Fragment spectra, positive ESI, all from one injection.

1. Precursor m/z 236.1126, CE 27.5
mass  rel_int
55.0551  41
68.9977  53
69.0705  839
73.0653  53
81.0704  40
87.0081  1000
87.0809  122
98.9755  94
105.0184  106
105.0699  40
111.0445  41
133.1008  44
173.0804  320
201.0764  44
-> Tentative composition C9H18NO6+.
Assigned peaks: 55.0551 C4H7+ | 68.9977 C3HO2+ | 69.0705 C5H9+ | 73.0653 C4H9O+ | 81.0704 C6H9+ | 87.0081 C3H3O3+ | 87.0809 C5H11O+ | 105.0184 C3H5O4+ | 105.0699 C8H9+ | 111.0445 C6H7O2+ | 173.0804 C8H13O4+ loss of CH5NO2 | 201.0764 C9H13O5+ loss of H2O + NH3

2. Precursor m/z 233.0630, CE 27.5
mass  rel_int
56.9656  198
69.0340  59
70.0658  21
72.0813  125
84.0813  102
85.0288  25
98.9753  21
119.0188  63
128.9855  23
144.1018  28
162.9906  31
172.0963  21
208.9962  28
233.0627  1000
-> Small ions: 69.0340 C4H5O+.

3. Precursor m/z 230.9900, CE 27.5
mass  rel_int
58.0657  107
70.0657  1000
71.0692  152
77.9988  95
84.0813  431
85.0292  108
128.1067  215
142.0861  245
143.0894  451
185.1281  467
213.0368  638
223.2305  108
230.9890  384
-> Unassigned.

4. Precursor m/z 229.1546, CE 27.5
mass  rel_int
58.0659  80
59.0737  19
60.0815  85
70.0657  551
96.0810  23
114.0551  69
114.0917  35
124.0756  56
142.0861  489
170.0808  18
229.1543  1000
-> [M]+ of C11H21N2O3, probably Tmap, CC(C(=O)N1CCCC1C(=O)[O-])[N+](C)(C)C. Class: Carboxylic acids and derivatives.
Assigned peaks: 58.0659 C3H8N+ | 60.0815 C3H10N+ protonated trimethylamine | 70.0657 C4H8N+ pyrrolinium (proline/pyrrolidine immonium) | 96.0810 C6H10N+ | 114.0551 C5H8NO2+ | 114.0917 C6H12NO+ | 124.0756 C7H10NO+ | 142.0861 C7H12NO2+ loss of C4H9NO | 229.1543 C11H21N2O3+ (precursor)
Ranked candidates for C11H20N2O3 [M]+: Tmap, CC(C(=O)N1CCCC1C(=O)[O-])[N+](C)(C)C: 0.70 | other: 0.30

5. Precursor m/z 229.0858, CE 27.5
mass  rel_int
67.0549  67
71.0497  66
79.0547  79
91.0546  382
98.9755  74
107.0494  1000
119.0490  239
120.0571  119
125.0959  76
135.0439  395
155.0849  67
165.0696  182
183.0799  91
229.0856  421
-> [M+H]+ of C14H12O3, probably O=C1C=C(C=Cc2ccc(O)cc2)C=C(O)C1. Class: Stilbenes.
Assigned peaks: 67.0549 C5H7+ | 71.0497 C4H7O+ | 79.0547 C6H7+ | 91.0546 C7H7+ benzyl/tropylium | 107.0494 C7H7O+ | 119.0490 C8H7O+ | 120.0571 C8H8O+• | 135.0439 C8H7O2+ loss of C6H6O | 155.0849 C12H11+ loss of C2H2O3 | 165.0696 C13H9+ loss of CH2O2 + H2O | 183.0799 C13H11O+ loss of CH2O2 | 229.0856 C14H13O3+ (precursor)
Ranked candidates for C14H12O3 [M+H]+: O=C1C=C(C=Cc2ccc(O)cc2)C=C(O)C1: 0.72 | other: 0.28

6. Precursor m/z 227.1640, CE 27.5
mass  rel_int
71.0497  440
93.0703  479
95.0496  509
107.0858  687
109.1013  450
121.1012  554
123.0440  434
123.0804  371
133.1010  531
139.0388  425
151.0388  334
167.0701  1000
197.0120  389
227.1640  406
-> Ion C13H23O3+, likely [M+H]+ of C13H22O3; structure open.
Assigned peaks: 71.0497 C4H7O+ | 93.0703 C7H9+ | 95.0496 C6H7O+ | 107.0858 C8H11+ | 109.1013 C8H13+ | 121.1012 C9H13+ | 123.0440 C7H7O2+ | 123.0804 C8H11O+ | 133.1010 C10H13+ loss of C3H10O3 | 227.1640 C13H23O3+ (precursor)

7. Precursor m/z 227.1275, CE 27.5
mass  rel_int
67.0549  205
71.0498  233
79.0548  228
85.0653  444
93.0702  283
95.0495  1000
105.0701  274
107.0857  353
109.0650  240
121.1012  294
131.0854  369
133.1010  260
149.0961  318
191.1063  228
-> Tentatively 12-hydroxyjasmonic acid, O=C(O)CC1CCC(=O)C1CC=CCCO (C12H18O4, [M+H]+). The call may need more than this one scan.
Assigned peaks: 67.0549 C5H7+ | 71.0498 C4H7O+ | 79.0548 C6H7+ | 85.0653 C5H9O+ | 93.0702 C7H9+ | 95.0495 C6H7O+ | 105.0701 C8H9+ | 107.0857 C8H11+ | 109.0650 C7H9O+ | 121.1012 C9H13+ | 131.0854 C10H11+ loss of C2H8O4 | 133.1010 C10H13+ loss of C2H6O4 | 149.0961 C10H13O+ loss of C2H6O3 | 191.1063 C12H15O2+ loss of 2 H2O
Ranked candidates for C12H18O4 [M+H]+: 12-hydroxyjasmonic acid, O=C(O)CC1CCC(=O)C1CC=CCCO: 0.54 | other: 0.46

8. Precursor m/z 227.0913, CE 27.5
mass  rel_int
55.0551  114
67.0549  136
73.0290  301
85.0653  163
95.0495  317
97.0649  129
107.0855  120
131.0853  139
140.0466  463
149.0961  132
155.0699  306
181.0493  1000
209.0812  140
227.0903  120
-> Tentatively COc1cc(C(=O)CCO)cc(OC)c1O (C11H14O5, [M+H]+). Class: Organooxygen compounds.
Assigned peaks: 55.0551 C4H7+ | 67.0549 C5H7+ | 73.0290 C3H5O2+ | 85.0653 C5H9O+ | 95.0495 C6H7O+ | 97.0649 C6H9O+ | 107.0855 C8H11+ | 131.0853 C10H11+ loss of CH4O5 | 140.0466 C7H8O3+• | 149.0961 C10H13O+ loss of CH2O4 | 155.0699 C8H11O3+ loss of C3H4O2 | 181.0493 C9H9O4+ loss of C2H6O | 209.0812 C11H13O4+ loss of H2O | 227.0903 C11H15O5+ (precursor)
Ranked candidates for C11H14O5 [M+H]+: COc1cc(C(=O)CCO)cc(OC)c1O: 0.63 | other: 0.37

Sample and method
Study organism: Cercis glabra
Acquired on: Q Exactive
Project: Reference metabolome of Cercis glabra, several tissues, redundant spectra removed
